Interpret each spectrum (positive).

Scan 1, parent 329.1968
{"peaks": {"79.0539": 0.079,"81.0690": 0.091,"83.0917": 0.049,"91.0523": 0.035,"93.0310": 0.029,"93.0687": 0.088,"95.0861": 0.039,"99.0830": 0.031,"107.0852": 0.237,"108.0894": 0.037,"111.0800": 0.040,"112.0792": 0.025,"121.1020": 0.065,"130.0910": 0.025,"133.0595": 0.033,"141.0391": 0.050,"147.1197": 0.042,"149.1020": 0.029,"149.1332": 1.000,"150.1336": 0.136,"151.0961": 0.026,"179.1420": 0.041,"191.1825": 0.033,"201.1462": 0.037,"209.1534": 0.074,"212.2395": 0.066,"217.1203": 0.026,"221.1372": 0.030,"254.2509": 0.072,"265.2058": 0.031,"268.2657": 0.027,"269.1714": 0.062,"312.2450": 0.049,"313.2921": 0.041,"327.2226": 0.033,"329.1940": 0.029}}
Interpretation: Precursor loses C6H12O6 to 149.1332. Composition C17H29O6+; not identified further. This scan alone may not settle the call. (p = 0.91). It comes off at 315 s.

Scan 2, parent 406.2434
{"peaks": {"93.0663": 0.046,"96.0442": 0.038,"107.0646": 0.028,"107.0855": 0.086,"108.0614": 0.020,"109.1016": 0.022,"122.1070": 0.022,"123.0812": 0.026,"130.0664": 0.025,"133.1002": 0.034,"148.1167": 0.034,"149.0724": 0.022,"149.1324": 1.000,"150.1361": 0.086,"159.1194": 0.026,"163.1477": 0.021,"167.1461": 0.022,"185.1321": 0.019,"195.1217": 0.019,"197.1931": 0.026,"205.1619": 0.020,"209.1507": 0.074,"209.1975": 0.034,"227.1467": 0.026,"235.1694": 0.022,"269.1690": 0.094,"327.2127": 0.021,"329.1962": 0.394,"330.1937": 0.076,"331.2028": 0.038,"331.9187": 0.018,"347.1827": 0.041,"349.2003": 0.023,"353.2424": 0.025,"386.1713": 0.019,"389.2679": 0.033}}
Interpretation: Ion formula probably C19H36NO8+. This scan alone may not settle the call. (p = 0.83). It comes off at 315 s.

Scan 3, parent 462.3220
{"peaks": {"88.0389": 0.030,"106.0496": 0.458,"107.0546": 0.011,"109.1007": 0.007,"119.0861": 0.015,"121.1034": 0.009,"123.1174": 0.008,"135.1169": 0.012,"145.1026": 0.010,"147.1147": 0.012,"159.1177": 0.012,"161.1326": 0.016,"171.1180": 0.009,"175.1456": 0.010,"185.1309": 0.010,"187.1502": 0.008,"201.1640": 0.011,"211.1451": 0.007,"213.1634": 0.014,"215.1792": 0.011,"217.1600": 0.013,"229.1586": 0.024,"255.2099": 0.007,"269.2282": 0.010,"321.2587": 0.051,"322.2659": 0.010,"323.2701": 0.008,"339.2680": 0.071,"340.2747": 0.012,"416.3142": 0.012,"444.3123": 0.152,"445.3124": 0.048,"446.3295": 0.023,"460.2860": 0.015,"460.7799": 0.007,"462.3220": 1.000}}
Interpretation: [M+H-H2O]+ of C27H45NO6; probably Ser-CDCA, CC(CCC(=O)NC(CO)C(=O)O)C1CCC2C3C(O)CC4CC(O)CCC4(C)C3CCC12C or a near isomer. Likely class: Steroids and steroid derivatives. (p = 0.90). It comes off at 316 s.

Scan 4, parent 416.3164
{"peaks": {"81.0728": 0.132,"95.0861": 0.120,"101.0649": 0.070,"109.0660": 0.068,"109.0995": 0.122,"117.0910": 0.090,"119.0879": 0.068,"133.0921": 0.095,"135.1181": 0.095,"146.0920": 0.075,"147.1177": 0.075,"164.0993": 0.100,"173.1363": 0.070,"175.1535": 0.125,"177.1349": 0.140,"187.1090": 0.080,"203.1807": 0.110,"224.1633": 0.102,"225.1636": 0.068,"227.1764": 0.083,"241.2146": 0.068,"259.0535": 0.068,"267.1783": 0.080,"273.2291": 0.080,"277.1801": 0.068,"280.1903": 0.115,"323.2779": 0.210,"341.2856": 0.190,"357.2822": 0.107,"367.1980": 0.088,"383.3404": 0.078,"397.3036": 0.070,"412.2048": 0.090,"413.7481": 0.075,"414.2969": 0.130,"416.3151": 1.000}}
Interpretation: Ion formula probably C26H42NO3+. It comes off at 318 s.

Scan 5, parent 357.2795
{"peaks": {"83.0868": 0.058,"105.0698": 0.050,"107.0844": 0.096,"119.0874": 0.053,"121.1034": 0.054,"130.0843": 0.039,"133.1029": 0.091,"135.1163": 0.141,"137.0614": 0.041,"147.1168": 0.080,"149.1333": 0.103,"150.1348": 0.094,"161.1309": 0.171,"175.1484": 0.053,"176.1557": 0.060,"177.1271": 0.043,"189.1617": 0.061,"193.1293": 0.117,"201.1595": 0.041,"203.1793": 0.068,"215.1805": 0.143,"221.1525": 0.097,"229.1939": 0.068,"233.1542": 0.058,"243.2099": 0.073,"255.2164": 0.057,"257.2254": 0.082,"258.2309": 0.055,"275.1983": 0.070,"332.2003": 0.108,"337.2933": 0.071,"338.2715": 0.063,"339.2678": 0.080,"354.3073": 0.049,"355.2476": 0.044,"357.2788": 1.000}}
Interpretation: Precursor loses H2O to 339.2678. Composition C24H37O2+; not identified further. It comes off at 318 s.

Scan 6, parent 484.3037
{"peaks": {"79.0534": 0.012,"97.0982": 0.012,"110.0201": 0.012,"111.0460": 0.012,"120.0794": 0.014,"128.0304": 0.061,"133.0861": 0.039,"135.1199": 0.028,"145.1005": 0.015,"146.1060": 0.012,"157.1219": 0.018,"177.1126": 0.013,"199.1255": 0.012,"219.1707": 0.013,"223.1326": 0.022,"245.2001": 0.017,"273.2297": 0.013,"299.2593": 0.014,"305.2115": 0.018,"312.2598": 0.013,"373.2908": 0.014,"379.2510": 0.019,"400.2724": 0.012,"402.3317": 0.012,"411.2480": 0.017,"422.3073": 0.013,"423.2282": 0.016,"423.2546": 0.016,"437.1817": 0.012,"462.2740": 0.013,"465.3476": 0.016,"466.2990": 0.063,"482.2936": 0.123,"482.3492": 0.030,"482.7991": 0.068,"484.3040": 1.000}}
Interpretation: Composition C27H43NNaO5+; not identified further. Another ion of the same compound would help confirm this. It comes off at 318 s.

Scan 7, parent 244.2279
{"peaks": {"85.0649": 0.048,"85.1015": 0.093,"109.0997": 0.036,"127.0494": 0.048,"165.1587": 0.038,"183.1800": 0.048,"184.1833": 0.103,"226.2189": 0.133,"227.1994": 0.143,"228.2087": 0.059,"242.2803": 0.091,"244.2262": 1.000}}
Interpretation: Ion formula probably C14H30NO2+. It comes off at 318 s.

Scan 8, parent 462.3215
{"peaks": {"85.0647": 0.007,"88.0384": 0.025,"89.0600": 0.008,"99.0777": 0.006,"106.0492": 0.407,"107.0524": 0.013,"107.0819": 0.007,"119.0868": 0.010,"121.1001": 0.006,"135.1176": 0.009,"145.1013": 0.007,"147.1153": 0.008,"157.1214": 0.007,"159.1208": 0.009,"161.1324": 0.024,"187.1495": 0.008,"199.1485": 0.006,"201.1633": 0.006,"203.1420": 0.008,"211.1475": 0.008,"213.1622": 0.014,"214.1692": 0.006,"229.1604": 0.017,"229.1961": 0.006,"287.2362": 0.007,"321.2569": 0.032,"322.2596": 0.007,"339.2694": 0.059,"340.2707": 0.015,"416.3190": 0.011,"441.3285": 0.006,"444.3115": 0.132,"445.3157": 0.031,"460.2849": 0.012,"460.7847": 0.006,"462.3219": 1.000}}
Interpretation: Precursor loses H2O to 444.3115. [M+H-H2O]+ of C27H45NO6; probably Ser-CDCA, CC(CCC(=O)NC(CO)C(=O)O)C1CCC2C3C(O)CC4CC(O)CCC4(C)C3CCC12C or a near isomer. Likely class: Steroids and steroid derivatives. (p = 0.89). It comes off at 319 s.

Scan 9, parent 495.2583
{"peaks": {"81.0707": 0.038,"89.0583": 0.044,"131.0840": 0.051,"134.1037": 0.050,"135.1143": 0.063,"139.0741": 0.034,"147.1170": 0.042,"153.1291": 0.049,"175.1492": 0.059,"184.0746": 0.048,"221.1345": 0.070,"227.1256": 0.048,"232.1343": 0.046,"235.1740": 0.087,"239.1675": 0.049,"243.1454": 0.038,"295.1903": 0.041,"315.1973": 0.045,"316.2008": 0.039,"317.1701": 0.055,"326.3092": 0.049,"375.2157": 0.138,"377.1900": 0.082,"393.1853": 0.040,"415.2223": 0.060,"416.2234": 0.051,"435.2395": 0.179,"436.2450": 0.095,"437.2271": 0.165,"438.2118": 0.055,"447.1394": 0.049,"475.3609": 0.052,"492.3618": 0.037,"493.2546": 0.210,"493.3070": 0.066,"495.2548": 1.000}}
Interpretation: Ion formula probably C24H40NaO9+. This scan alone may not settle the call. It comes off at 320 s.

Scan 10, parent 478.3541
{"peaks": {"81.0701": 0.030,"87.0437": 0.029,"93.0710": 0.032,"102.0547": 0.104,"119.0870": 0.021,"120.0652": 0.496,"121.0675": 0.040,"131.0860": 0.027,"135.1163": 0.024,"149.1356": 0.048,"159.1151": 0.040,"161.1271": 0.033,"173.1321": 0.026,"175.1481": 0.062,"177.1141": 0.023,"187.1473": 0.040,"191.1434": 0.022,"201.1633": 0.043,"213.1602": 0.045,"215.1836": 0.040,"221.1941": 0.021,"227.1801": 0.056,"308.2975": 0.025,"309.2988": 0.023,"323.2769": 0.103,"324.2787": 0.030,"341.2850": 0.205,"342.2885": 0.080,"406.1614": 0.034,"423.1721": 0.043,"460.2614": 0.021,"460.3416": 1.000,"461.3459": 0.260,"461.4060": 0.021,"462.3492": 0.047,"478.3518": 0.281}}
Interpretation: Tentatively threoninolithocholic acid, CC(O)C(NC(=O)CCC(C)C1CCC2C3CCC4CC(O)CCC4(C)C3CCC12C)C(=O)O or a related isomer (C28H47NO5, [M+H]+). Likely class: Steroids and steroid derivatives. (p = 0.52). It comes off at 323 s.
Ranked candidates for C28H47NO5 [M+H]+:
- 0.35 threoninolithocholic acid, CC(O)C(NC(=O)CCC(C)C1CCC2C3CCC4CC(O)CCC4(C)C3CCC12C)C(=O)O
- 0.65 none of these

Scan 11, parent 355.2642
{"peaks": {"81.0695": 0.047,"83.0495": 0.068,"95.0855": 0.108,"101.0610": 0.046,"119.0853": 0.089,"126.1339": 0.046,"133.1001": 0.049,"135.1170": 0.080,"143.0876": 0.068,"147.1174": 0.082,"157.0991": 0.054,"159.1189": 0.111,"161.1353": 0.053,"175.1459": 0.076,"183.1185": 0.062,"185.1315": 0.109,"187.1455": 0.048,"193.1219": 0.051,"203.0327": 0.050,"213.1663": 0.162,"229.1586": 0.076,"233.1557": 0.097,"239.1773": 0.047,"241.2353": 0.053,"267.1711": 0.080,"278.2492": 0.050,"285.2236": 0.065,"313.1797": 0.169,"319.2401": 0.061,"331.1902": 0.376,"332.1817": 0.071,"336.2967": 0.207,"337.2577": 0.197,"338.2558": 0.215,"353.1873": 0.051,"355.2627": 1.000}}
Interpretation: Ion formula probably C24H35O2+. This scan alone may not settle the call. It comes off at 324 s.

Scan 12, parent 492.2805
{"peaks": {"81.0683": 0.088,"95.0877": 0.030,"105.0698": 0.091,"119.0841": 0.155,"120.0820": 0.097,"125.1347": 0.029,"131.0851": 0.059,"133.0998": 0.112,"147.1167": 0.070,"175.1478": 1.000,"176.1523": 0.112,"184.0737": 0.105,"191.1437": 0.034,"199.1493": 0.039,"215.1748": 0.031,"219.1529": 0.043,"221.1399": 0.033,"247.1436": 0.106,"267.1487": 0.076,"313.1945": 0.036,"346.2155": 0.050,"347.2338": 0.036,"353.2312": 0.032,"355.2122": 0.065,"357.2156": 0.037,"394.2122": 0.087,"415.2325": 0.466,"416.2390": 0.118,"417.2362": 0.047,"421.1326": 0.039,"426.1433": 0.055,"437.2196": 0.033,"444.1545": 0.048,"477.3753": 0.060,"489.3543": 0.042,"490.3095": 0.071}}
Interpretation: Ion C23H42NO10+, likely [M+NH4]+ of C23H38O10; structure open. This scan alone may not settle the call. (p = 0.87). It comes off at 325 s.

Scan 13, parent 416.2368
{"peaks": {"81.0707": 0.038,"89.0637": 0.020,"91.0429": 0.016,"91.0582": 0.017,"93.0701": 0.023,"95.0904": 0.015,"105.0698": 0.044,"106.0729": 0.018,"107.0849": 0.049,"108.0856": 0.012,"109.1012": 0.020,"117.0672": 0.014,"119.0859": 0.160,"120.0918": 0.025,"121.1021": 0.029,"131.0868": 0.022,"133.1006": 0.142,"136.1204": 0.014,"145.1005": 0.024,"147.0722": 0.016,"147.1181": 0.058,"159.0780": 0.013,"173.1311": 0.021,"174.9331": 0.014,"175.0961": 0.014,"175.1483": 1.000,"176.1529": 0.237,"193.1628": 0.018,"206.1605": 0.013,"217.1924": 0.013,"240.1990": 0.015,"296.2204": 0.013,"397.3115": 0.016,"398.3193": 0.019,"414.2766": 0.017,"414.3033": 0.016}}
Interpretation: Tentatively Cc1cc(C(C)(C)C)cc(C)c1CN1CCN(c2ccc(S(N)(=O)=O)cc2)CC1 (C23H33N3O2S, [M+H]+). (p = 0.51). It comes off at 325 s.
Ranked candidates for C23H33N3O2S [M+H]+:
- 0.51 Cc1cc(C(C)(C)C)cc(C)c1CN1CCN(c2ccc(S(N)(=O)=O)cc2)CC1
- 0.49 none of these

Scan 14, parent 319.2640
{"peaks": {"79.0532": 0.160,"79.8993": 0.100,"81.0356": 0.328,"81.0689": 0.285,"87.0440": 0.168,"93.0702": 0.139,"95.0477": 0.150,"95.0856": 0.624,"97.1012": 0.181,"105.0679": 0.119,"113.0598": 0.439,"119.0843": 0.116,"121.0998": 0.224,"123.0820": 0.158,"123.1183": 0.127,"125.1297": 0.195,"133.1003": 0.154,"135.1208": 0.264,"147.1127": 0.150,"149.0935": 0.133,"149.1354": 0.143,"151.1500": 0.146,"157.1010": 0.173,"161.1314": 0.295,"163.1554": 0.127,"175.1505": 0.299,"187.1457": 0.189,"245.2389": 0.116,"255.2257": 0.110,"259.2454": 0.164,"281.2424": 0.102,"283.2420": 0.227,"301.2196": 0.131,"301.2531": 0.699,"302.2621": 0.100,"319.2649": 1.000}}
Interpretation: Precursor loses H2O to 301.2531, 2 H2O to 283.2420. Small ions: 113.0598 C6H9O2+, 97.1012 C7H13+, 95.0856 C7H11+, 93.0702 C7H9+, 87.0440 C4H7O2+. Tentative formulas, best first: C21H35O2+ (40% of fragment height). The first would be C21H34O2 as [M+H]+. It comes off at 327 s.

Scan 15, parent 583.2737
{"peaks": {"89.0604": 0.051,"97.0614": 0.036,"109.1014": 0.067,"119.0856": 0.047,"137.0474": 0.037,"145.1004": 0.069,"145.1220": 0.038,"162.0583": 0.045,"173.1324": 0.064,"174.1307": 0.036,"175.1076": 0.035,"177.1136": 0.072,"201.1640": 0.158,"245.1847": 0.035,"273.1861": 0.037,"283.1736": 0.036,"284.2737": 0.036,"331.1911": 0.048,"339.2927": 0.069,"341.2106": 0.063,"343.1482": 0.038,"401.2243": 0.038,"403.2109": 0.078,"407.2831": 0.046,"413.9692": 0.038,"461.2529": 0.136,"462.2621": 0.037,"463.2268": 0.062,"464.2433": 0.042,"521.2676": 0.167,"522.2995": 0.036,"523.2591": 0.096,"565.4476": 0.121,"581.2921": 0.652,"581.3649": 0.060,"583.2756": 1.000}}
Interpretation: Precursor loses C6H12O6 to 403.2109. Small ions: 173.1324 C13H17+, 145.1220 C8H17O2+, 145.1004 C11H13+, 119.0856 C9H11+, 109.1014 C8H13+. It comes off at 327 s.

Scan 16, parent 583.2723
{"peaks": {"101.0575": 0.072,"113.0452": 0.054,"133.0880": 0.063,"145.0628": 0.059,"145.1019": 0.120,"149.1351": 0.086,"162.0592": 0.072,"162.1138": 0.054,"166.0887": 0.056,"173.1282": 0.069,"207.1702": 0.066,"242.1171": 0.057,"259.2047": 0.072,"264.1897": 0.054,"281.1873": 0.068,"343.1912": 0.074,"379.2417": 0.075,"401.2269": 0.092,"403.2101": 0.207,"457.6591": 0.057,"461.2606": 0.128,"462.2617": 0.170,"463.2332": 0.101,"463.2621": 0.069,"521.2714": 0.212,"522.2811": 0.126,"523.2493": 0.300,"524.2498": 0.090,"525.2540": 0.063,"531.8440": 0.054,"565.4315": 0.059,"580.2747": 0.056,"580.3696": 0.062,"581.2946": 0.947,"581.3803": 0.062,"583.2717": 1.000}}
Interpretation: Precursor loses C2H4O2 to 523.2493. Ion formula probably C27H44NaO12+. This scan alone may not settle the call. (p = 0.79). It comes off at 328 s.

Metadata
Species: Homo sapiens
Mass spectrometer: maXis impact HD
Preparation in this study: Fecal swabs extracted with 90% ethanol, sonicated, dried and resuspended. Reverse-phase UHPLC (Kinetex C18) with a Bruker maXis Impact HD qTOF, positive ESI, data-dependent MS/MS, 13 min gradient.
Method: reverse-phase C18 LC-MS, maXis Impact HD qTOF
Extract: 90% ethanol-water
Material: stool (fecal swab)
Title: American Gut Phase 1 - Metabolomics
Repository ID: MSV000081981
